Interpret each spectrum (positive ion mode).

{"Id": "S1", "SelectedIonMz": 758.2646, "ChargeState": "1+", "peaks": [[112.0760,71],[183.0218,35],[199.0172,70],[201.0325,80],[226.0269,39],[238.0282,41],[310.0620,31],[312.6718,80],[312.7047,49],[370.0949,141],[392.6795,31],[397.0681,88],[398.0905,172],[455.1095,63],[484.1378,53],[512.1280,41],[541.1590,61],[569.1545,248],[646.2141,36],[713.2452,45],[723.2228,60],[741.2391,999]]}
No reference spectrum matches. Ranked ion formulas (unconfirmed): C35H45NNaO16+ 0.40. Neutral losses: NH3 to 741.2391. Eluted at 3.8 min.

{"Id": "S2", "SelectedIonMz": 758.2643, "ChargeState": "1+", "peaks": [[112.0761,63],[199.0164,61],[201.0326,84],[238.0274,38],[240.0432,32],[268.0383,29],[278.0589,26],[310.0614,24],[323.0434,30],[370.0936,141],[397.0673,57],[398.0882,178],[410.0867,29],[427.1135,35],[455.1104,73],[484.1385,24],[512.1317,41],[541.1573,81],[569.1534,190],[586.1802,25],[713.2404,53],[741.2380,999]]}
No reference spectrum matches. Formula: undetermined. Neutral losses: NH3 to 741.2380. Eluted at 4.0 min.

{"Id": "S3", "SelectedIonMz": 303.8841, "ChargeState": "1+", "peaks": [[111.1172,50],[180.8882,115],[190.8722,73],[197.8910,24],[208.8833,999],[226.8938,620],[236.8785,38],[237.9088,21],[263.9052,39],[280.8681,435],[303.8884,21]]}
Reads as inorganic or metal-containing ion. Eluted at 4.2 min.

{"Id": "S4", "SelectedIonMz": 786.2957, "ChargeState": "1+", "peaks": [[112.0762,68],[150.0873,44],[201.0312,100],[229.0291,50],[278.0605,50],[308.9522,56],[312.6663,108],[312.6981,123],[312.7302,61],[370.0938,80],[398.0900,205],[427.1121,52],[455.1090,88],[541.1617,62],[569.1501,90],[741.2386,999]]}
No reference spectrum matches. Formula: undetermined. Neutral losses: C2H7N to 741.2386. Eluted at 4.0 min.

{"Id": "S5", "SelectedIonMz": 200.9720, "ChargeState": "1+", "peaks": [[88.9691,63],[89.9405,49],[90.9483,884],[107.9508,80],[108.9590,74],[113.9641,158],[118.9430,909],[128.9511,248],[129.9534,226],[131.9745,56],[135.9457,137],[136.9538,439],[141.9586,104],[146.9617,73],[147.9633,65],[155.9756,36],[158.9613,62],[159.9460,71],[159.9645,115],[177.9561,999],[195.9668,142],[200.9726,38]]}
Reads as inorganic or metal-containing ion. Eluted at 3.9 min.

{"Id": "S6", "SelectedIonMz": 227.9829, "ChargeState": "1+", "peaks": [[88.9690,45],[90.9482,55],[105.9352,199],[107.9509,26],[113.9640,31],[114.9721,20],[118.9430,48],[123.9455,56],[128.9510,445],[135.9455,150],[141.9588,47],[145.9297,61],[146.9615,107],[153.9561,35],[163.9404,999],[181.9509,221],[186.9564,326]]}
Reads as inorganic or metal-containing ion. Eluted at 3.9 min.

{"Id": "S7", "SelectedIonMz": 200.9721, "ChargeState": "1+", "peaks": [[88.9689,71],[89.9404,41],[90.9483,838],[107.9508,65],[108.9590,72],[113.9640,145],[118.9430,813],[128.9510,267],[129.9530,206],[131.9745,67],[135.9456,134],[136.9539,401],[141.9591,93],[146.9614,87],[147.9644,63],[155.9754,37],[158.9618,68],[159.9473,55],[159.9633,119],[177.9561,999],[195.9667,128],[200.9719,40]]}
Reads as inorganic or metal-containing ion. Eluted at 4.0 min.

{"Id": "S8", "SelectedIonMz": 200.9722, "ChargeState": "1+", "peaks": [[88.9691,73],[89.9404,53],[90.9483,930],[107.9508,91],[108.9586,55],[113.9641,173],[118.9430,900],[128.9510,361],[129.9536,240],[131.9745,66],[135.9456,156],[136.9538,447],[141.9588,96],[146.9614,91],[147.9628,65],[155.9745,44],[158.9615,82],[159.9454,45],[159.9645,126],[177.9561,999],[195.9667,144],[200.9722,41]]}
Reads as inorganic or metal-containing ion. Eluted at 4.2 min.

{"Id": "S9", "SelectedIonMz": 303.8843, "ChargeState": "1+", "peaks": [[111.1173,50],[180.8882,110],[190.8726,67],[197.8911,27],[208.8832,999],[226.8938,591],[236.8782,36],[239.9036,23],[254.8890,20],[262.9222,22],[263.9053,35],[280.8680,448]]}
Reads as inorganic or metal-containing ion. Eluted at 4.3 min.

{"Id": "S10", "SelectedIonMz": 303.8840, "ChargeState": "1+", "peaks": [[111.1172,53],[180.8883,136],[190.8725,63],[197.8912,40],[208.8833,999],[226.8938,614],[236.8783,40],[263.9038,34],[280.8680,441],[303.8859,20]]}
Reads as inorganic or metal-containing ion. Eluted at 4.0 min.

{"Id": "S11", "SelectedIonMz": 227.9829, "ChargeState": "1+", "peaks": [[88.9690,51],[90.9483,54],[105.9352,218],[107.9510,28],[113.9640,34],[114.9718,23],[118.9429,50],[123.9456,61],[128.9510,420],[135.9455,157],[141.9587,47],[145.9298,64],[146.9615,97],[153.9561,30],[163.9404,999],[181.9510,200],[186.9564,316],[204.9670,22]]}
Reads as inorganic or metal-containing ion. Eluted at 4.0 min.

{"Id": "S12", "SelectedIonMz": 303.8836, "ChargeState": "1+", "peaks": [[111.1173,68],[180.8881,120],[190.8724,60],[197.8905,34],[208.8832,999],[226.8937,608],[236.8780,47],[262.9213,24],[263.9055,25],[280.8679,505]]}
Reads as inorganic or metal-containing ion. Eluted at 4.0 min.

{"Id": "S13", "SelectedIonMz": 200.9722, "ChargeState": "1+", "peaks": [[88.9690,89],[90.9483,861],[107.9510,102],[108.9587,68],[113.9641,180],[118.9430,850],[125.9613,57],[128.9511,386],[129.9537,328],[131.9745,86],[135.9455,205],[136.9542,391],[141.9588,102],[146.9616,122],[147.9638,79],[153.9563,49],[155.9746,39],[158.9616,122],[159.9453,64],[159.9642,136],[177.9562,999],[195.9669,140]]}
Reads as inorganic or metal-containing ion. Eluted at 4.4 min.

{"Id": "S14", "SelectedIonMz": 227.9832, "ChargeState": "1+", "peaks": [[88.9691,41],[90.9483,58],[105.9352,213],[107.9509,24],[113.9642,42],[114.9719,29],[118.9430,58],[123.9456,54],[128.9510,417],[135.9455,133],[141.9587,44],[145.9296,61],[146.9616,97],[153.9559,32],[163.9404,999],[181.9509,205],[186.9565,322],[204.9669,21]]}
Reads as inorganic or metal-containing ion. Eluted at 4.3 min.

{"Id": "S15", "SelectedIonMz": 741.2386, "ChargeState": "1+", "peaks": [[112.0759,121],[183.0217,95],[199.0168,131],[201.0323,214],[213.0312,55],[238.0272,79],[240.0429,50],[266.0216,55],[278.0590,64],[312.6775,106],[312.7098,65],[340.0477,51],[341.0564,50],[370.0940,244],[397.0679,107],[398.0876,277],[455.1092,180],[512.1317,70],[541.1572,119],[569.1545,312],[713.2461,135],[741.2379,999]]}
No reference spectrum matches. Formula: undetermined. Neutral losses: CO to 713.2461. Eluted at 3.9 min.

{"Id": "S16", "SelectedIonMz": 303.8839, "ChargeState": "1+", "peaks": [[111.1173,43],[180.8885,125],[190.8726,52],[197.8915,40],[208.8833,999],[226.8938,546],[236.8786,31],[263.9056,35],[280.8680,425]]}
Reads as inorganic or metal-containing ion. Eluted at 4.1 min.

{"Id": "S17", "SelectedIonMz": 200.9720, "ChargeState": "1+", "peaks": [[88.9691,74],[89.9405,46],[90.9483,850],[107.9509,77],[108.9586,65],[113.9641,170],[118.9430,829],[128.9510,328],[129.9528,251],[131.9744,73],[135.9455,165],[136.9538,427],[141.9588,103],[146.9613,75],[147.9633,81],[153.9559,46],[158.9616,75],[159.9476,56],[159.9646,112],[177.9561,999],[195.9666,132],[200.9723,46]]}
Reads as inorganic or metal-containing ion. Eluted at 4.1 min.

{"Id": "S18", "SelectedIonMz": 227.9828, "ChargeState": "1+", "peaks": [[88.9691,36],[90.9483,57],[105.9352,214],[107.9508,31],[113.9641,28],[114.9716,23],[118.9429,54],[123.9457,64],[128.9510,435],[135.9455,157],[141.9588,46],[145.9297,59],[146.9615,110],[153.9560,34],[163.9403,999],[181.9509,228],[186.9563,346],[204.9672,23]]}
Reads as inorganic or metal-containing ion. Eluted at 3.8 min.

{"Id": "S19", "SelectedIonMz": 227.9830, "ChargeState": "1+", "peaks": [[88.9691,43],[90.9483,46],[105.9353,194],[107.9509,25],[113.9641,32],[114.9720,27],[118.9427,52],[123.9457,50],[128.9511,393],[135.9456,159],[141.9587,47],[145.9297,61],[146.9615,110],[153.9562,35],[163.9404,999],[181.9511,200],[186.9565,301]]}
Reads as inorganic or metal-containing ion. Eluted at 4.1 min.

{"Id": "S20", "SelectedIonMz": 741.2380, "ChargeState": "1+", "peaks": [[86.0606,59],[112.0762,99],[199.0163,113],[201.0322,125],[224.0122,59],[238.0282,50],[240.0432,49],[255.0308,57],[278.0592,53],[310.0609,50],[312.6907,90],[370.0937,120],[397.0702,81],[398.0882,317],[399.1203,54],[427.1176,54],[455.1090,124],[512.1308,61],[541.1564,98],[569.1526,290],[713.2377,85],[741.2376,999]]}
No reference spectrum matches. Formula: undetermined. Eluted at 3.8 min.

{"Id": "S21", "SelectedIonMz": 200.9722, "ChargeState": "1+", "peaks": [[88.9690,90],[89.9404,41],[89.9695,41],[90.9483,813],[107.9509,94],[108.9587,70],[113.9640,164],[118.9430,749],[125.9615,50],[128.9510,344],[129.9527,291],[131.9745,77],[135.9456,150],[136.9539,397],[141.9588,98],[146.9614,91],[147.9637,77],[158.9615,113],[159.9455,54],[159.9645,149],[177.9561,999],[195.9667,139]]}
Reads as inorganic or metal-containing ion. Eluted at 4.3 min.

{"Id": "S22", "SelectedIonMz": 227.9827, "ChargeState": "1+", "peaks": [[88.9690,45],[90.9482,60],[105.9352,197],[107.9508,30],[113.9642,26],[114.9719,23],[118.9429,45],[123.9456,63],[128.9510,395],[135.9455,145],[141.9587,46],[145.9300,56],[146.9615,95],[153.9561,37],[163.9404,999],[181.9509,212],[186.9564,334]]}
Reads as inorganic or metal-containing ion. Eluted at 4.1 min.

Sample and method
Acquired on: Q Exactive
Method: with iron addition
Material: siderophore standard mix (apo form)
Run type: standard
Study: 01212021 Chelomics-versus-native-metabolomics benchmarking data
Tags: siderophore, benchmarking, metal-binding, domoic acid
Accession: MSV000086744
